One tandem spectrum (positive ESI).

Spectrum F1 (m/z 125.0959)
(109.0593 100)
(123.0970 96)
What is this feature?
Tentative composition C8H13O+. Another ion of the same compound would help confirm this. Much of the strong signal is not assigned to this ion. RT 0.9 min.

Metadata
Organism listed for the study: Homo sapiens
MS platform: maXis
Study design: Skin swabs from many body sites of two healthy volunteers were analysed by LC-MS/MS to map the molecular composition of the skin surface in 3D. Beauty products used by the subjects and blanks are also included.
Data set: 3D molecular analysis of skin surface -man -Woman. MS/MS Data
